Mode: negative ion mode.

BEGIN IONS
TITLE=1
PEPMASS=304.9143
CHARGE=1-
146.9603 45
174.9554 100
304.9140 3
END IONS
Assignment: Reads as inorganic or metal-containing ion. Elutes at 624 s. Energy setting: 30.

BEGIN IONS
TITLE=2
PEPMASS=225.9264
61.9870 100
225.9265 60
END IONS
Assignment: Reads as inorganic or metal-containing ion. This scan alone may not settle the call. Elutes at 618 s. Energy setting: 30.

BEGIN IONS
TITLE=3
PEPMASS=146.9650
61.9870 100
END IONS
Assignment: Reads as inorganic or metal-containing ion. This scan alone may not settle the call. Elutes at 626 s. Energy setting: 30.

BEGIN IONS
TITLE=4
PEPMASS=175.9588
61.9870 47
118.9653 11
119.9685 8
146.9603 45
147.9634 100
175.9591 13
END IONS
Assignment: Reads as inorganic or metal-containing ion. Elutes at 622 s. Energy setting: 30.

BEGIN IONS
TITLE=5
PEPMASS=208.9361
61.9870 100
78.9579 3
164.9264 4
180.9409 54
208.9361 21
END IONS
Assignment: Reads as inorganic or metal-containing ion. Elutes at 623 s. Energy setting: 30.

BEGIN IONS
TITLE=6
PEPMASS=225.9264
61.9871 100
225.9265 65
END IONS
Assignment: Reads as inorganic or metal-containing ion. This scan alone may not settle the call. Elutes at 625 s. Energy setting: 30.

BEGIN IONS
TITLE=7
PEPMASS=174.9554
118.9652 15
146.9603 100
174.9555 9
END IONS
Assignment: Reads as calcium adduct ion (CaC3H3O6-). Elutes at 624 s. Energy setting: 30.

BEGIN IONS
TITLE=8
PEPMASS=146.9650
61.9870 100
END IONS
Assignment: Reads as inorganic or metal-containing ion. This scan alone may not settle the call. Elutes at 623 s. Energy setting: 30.

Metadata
Organism or sample type: Arabidopsis thaliana
MS platform: Thermo Q Exactive HF hybrid Orbitrap
Run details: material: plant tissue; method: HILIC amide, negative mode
Title: Arabidopsis Nit1 knockout metabolomics
Repository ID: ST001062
